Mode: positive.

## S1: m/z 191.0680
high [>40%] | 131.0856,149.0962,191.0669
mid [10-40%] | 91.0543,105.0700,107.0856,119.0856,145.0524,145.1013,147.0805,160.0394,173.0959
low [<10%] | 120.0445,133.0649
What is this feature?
Tentative composition C9H12NaO3+. Another ion of the same compound would help confirm this. Elutes at 248 s.

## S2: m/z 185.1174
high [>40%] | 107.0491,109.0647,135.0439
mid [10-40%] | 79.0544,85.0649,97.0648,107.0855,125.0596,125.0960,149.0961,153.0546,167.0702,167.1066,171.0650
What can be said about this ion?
C10H17O3+; most likely C10H16O3 as [M+H]+. No structure assigned. Confidence 0.85. Elutes at 250 s.
Peak assignments: 79.0544 C6H7+; 85.0649 C5H9O+; 97.0648 C6H9O+ (loss of C4H8O2); 107.0491 C7H7O+ (loss of C3H10O2); 107.0855 C8H11+ (loss of C2H6O3); 109.0647 C7H9O+ (loss of C3H8O2); 125.0596 C7H9O2+ (loss of C3H8O); 125.0960 C8H13O+ (loss of C2H4O2); 167.1066 C10H15O2+ (loss of H2O)

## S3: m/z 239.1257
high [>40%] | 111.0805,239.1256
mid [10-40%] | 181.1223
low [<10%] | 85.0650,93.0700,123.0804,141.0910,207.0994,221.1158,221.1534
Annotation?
Tentative composition C11H20NaO4+. Another ion of the same compound would help confirm this. Confidence 0.65. Elutes at 251 s.
Peak assignments: 85.0650 C5H9O+; 93.0700 C7H9+; 111.0805 C7H11O+; 141.0910 C8H13O2+ (loss of C3H7NaO2); 181.1223 C11H17O2+ (loss of H3NaO2); 207.0994 C10H16NaO3+ (loss of CH4O); 221.1158 C11H18NaO3+ (loss of H2O); 239.1256 C11H20NaO4+ precursor

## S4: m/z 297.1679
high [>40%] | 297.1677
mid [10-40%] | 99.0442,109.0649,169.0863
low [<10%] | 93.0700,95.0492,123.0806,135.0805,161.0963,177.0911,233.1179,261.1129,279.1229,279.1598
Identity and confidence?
Tentative composition C14H26NaO5+. The call may need more than this one scan. Confidence 0.67. Elutes at 254 s.
Peak assignments: 93.0700 C7H9+; 95.0492 C6H7O+; 99.0442 C5H7O2+; 109.0649 C7H9O+; 161.0963 C11H13O+; 169.0863 C9H13O3+; 177.0911 C11H13O2+; 297.1677 C14H26NaO5+ precursor

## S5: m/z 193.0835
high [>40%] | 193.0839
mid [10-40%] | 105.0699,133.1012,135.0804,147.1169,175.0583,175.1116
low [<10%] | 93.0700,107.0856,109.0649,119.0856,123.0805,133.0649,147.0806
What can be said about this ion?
Tentative composition C9H14NaO3+. This scan alone may not settle the call. Confidence 0.81. Elutes at 260 s.
Peak assignments: 93.0700 C7H9+; 105.0699 C8H9+ (loss of CH5NaO3); 107.0856 C8H11+ (loss of CH3NaO3); 109.0649 C7H9O+ (loss of C2H5NaO2); 119.0856 C9H11+ (loss of H3NaO3); 133.0649 C9H9O+ (loss of H5NaO2); 193.0839 C9H14NaO3+ precursor

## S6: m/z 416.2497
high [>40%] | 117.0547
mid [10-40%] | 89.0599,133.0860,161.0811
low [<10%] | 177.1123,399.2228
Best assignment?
[M+NH4]+ of C17H34O10; a weak lead is COC(=O)COCCOCCOCCOCCOCCOCCOCCO or something close to it. Class: Carboxylic acids and derivatives. Confidence 0.52. Elutes at 262 s.
Chance of each structure for C17H34O10 [M+NH4]+: COC(=O)COCCOCCOCCOCCOCCOCCOCCO: 38%; other: 62%
Peak assignments: 89.0599 C4H9O2+; 117.0547 C5H9O3+; 161.0811 C7H13O4+; 177.1123 C8H17O4+; 399.2228 C17H35O10+ (loss of NH3)

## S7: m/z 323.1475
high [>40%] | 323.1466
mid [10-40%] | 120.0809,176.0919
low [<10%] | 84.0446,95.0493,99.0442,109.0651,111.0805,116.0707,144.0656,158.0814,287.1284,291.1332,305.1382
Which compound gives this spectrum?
Fragments with one fitting formula: 158.0814 C7H12NO3+, 144.0656 C6H10NO3+, 120.0809 C8H10N+, 116.0707 C5H10NO2+, 111.0805 C7H11O+, 109.0651 C7H9O+, 99.0442 C5H7O2+, 95.0493 C6H7O+, 84.0446 C4H6NO+. Commonly read as 120.0809 (phenylalanine immonium), 84.0446 (glutamate or glutamine fragment), though other structures fit. Elutes at 263 s.

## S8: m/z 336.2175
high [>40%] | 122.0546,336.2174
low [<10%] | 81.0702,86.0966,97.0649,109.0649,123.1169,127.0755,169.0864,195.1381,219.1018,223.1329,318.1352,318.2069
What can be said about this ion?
Neutral losses: H2O to 318.2069. Fragments with one fitting formula: 169.0864 C9H13O3+, 127.0755 C7H11O2+, 123.1169 C9H15+, 109.0649 C7H9O+, 97.0649 C6H9O+, 86.0966 C5H12N+, 81.0702 C6H9+. Elutes at 263 s.

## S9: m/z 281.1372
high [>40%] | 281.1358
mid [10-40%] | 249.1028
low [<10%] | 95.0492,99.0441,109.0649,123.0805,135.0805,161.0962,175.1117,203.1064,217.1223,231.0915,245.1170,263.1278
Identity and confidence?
Fragments with one fitting formula: 109.0649 C7H9O+, 99.0441 C5H7O2+, 95.0492 C6H7O+. Elutes at 266 s.

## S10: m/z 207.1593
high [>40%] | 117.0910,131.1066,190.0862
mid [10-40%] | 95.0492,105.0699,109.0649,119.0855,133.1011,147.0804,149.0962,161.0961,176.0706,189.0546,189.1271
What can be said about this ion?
C10H23O4+; most likely C10H22O4 as [M+H]+. No structure assigned. Elutes at 273 s.

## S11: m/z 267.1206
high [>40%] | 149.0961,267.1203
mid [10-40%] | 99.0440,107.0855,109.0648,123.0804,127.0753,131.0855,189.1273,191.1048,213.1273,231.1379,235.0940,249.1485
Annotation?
C12H20NaO5+; most likely C12H20O5 as [M+Na]+. No structure assigned. Confidence 0.82. Elutes at 273 s.
Peak assignments: 99.0440 C5H7O2+; 107.0855 C8H11+; 109.0648 C7H9O+; 127.0753 C7H11O2+; 131.0855 C10H11+; 191.1048 C10H16NaO2+ (loss of C2H4O3); 235.0940 C11H16NaO4+ (loss of CH4O); 267.1203 C12H20NaO5+ precursor

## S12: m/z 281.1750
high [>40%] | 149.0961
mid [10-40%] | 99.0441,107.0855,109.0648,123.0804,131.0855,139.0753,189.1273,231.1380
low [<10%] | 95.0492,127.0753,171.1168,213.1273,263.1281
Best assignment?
C16H25O4+; most likely C16H24O4 as [M+H]+. No structure assigned. Confidence 0.77. Elutes at 275 s.
Peak assignments: 95.0492 C6H7O+; 99.0441 C5H7O2+; 107.0855 C8H11+; 109.0648 C7H9O+; 127.0753 C7H11O2+; 131.0855 C10H11+; 139.0753 C8H11O2+; 171.1168 C13H15+; 189.1273 C13H17O+ (loss of C3H8O3); 213.1273 C15H17O+ (loss of CH8O3); 231.1380 C15H19O2+ (loss of CH6O2)

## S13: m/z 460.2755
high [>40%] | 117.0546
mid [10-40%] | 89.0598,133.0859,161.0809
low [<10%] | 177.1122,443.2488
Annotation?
[M+NH4]+ of C19H38O11; best candidate, uncertain: COC(=O)COCCOCCOCCOCCOCCOCCOCCOCCO. Class: Carboxylic acids and derivatives. Confidence 0.56. Elutes at 277 s.
Chance of each structure for C19H38O11 [M+NH4]+: COC(=O)COCCOCCOCCOCCOCCOCCOCCOCCO: 56%; O=C(O)CCOCCOCCOCCOCCOCCOCCOCCOCCO: 15%; other: 29%
Peak assignments: 89.0598 C4H9O2+; 117.0546 C5H9O3+; 161.0809 C7H13O4+; 177.1122 C8H17O4+; 443.2488 C19H39O11+ (loss of NH3)

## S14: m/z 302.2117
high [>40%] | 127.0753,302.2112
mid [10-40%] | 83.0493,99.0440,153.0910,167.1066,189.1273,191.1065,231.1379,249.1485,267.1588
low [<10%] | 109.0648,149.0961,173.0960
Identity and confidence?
Tentative composition C19H28NO2+. Confidence 0.65. Elutes at 280 s.
Peak assignments: 83.0493 C5H7O+; 99.0440 C5H7O2+; 109.0648 C7H9O+; 127.0753 C7H11O2+; 153.0910 C9H13O2+; 167.1066 C10H15O2+; 173.0960 C12H13O+; 189.1273 C13H17O+; 191.1065 C12H15O2+; 231.1379 C15H19O2+ (loss of C4H9N); 302.2112 C19H28NO2+ precursor

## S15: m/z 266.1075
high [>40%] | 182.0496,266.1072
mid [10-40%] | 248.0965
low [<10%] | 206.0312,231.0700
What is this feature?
Likely CSc1nc(NCC=C(C)CO)c2[nH]cnc2n1 (C11H15N5OS, [M+H]+). Class: Imidazopyrimidines. Confidence 0.79. Elutes at 286 s.
Chance of each structure for C11H15N5OS [M+H]+: CSc1nc(NCC=C(C)CO)c2[nH]cnc2n1: 79%; other: 21%
Peak assignments: 182.0496 C6H8N5S+ (*Nc1nc(SC)nc2nc[nH]c12); 231.0700 C11H11N4S+ (loss of H2O + NH3); 248.0965 C11H14N5S+ (loss of H2O); 266.1072 C11H16N5OS+ precursor

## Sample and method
Source given for the study: environmental samples
Instrument: Q Exactive
Preparation in this study: DOM solid-phase extracted on PPL cartridges, eluted with methanol; LC-MS on Q Exactive.
Extract: PPL solid-phase extraction, methanol
Material: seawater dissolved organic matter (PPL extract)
Setting: water depth 2 m
Project: DOM - Patagonia Fjord
